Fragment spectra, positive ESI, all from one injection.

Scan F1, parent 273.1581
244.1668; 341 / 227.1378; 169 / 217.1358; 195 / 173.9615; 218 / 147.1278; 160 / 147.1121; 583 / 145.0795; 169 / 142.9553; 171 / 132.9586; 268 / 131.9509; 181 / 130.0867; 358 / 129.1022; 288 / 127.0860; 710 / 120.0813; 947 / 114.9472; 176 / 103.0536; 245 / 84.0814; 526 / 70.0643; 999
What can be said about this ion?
Ranked ion formulas (unconfirmed): C16H21N2O2+ (score 0.12, explains 53%). Small ions: 147.1121 C6H15N2O2+, 130.0867 C6H12NO2+, 129.1022 C6H13N2O+, 120.0813 C8H10N+, 103.0536 C8H7+, 84.0814 C5H10N+, 70.0643 C4H8N+. RT 141 s.

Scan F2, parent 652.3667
652.3687; 290 C30H50N7O9+ precursor / 635.3564; 59 / 634.3567; 216 C30H48N7O8+ loss of H2O / 427.2572; 43 C25H35N2O4+ / 339.2033; 185 C16H27N4O4+ / 325.1575; 49 C24H21O+ / 322.1783; 71 / 321.1916; 82 / 315.1760; 170 / 314.1712; 999 / 226.1189; 57 C10H16N3O3+ / 217.1190; 215 / 211.1445; 48 C11H19N2O2+ / 209.0923; 70 C10H13N2O3+ / 208.1073; 79 C10H14N3O2+ / 198.1216; 43 / 183.1505; 43 / 86.0967; 52 C5H12N+
Which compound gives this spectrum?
Likely formula C30H49N7O9 ([M+H]+, ion C30H50N7O9+). Likely class: Polypeptides. (p = 0.89). RT 143 s.
Ranked candidates for C30H49N7O9 [M+H]+: 13% CC(C)CC(NC(=O)C1CCCN1C(=O)C(N)CCC(N)=O)C(=O)N1CCCC1C(=O)N1CCCC1C(=O)NC(C(=O)O)C(C)O (in silico); 87% other

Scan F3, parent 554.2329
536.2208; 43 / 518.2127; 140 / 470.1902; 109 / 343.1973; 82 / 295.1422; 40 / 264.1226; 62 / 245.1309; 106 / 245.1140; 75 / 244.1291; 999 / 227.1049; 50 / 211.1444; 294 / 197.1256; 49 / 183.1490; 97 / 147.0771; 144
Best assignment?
Ranked ion formulas (unconfirmed): C25H36N3O11+ (score 0.11, explains 93%). Neutral losses: 2 H2O to 518.2127. RT 153 s.

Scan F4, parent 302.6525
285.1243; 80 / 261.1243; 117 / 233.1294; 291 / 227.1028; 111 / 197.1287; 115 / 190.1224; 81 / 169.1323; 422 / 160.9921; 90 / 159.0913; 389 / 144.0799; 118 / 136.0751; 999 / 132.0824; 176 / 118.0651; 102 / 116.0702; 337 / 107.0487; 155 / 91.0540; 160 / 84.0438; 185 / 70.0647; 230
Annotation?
Small ions: 91.0540 C7H7+, 84.0438 C4H6NO+, 70.0647 C4H8N+. RT 158 s.

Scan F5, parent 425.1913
407.1814; 171 C20H27N2O7+ loss of H2O / 389.1703; 762 C20H25N2O6+ loss of 2 H2O / 342.1529; 126 / 341.1491; 838 C19H21N2O4+ loss of CH8O4 / 312.1913; 224 C17H28O5+• / 265.1265; 127 / 264.1224; 999 C14H18NO4+ loss of C6H11NO4 / 263.1394; 146 C14H19N2O3+ loss of C6H10O5 / 247.1188; 99 / 246.1138; 156 C17H14N2+• / 215.1384; 298 C10H19N2O3+ / 211.1448; 150 C11H19N2O2+ / 198.0904; 196 C13H12NO+ / 183.1492; 159 C10H19N2O+ / 171.0799; 85 C12H11O+ / 144.0814; 143 C10H10N+ / 120.0807; 270 C8H10N+ / 116.0699; 243 C5H10NO2+
Annotation?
Likely formula C20H28N2O8 ([M+H]+, ion C20H29N2O8+). (p = 0.71). RT 151 s.
Ranked candidates for C20H28N2O8 [M+H]+: 17% O=C(CNC(Cc1ccccc1)C(=O)N1CCCC1C(=O)O)C(O)C(O)C(O)CO (in silico); 83% other

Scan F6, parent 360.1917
360.1931; 161 C19H26N3O4+ precursor / 327.1931; 133 / 309.1817; 93 / 264.1425; 204 / 263.1397; 999 C14H19N2O3+ loss of C5H7NO / 231.1427; 76 / 230.1374; 175 C11H20NO4+ loss of C8H6N2 / 229.1566; 101 C14H19N3+• / 217.1349; 206 / 213.1234; 73 C10H17N2O3+ loss of C9H9NO / 167.1186; 61 C9H15N2O+ loss of C10H11NO3 / 159.0928; 109 / 147.0773; 59 / 120.0820; 97 / 116.0715; 230 / 98.0608; 126 C5H8NO+ / 86.0963; 98 C5H12N+ / 70.0650; 327 C4H8N+
What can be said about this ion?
Tentatively Pro-Pro-Phe, O=C(O)C(Cc1ccccc1)NC(=O)C1CCCN1C(=O)C1CCCN1 or a related isomer (C19H25N3O4, [M+H]+). Likely class: Polypeptides. (p = 0.52). RT 153 s.
Ranked candidates for C19H25N3O4 [M+H]+: 44% Pro-Pro-Phe, O=C(O)C(Cc1ccccc1)NC(=O)C1CCCN1C(=O)C1CCCN1; 56% other

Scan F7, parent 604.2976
604.2981; 942 C29H42N5O9+ precursor / 490.2394; 275 / 489.2344; 894 C24H33N4O7+ loss of C5H9NO2 / 461.2403; 133 / 441.2330; 305 C20H33N4O7+ loss of C9H9NO2 / 360.1909; 376 C19H26N3O4+ / 326.1723; 818 / 262.1274; 153 / 261.1234; 999 C14H17N2O3+ / 245.1128; 195 C10H17N2O5+ / 233.1284; 727 C13H17N2O2+ / 229.1162; 156 C8H15N5O3+• / 227.1028; 934 C10H15N2O4+ / 197.1279; 748 C10H17N2O2+ / 169.1333; 495 C9H17N2O+ / 136.0754; 617 C8H10NO+ / 116.0706; 185 C5H10NO2+ / 70.0647; 187 C4H8N+
What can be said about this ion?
Likely beta-casochemotide-1, CC(C)C(NC(=O)C1CCCN1C(=O)C(N)Cc1ccc(O)cc1)C(=O)NC(CCC(=O)O)C(=O)N1CCCC1C(=O)O or a close isomer (C29H41N5O9, [M+H]+). Likely class: Polypeptides. (p = 0.74). RT 156 s.
Ranked candidates for C29H41N5O9 [M+H]+: 74% beta-casochemotide-1, CC(C)C(NC(=O)C1CCCN1C(=O)C(N)Cc1ccc(O)cc1)C(=O)NC(CCC(=O)O)C(=O)N1CCCC1C(=O)O; 26% other

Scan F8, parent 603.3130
603.3154; 295 C29H43N6O8+ precursor / 504.2449; 68 C24H34N5O7+ loss of C5H9NO / 407.1940; 113 / 360.1947; 75 C24H26NO2+ / 261.1251; 99 / 245.1300; 78 / 244.1292; 999 C10H18N3O4+ / 233.1295; 102 C13H17N2O2+ / 227.1035; 69 / 213.1244; 51 / 198.1311; 44 / 197.1285; 134 C10H17N2O2+ / 169.1339; 154 C9H17N2O+ / 147.0779; 113 C8H9N3+• / 136.0758; 90 C8H10NO+ / 70.0641; 51 C4H8N+
Which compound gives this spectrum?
Likely CC(C)C(N)C(=O)N1CCCC1C(=O)NC(Cc1ccc(O)cc1)C(=O)N1CCCC1C(=O)NC(CCC(N)=O)C(=O)O or a close isomer (C29H42N6O8, [M+H]+). (p = 0.77). RT 146 s.
Ranked candidates for C29H42N6O8 [M+H]+: 77% CC(C)C(N)C(=O)N1CCCC1C(=O)NC(Cc1ccc(O)cc1)C(=O)N1CCCC1C(=O)NC(CCC(N)=O)C(=O)O; 23% other

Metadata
Sample origin: Pseudomonas aeruginosa
Instrument: impact
Study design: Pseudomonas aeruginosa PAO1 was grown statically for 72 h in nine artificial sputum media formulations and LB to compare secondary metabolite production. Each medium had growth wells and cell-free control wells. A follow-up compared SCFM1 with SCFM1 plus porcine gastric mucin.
Sample: strain: PAO1; time: 72 h; medium: LB; setting: static 24-well plate, 37 C
Data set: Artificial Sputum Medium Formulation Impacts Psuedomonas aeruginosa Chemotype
Keywords: artificial sputum medium, ASM, Biofilm
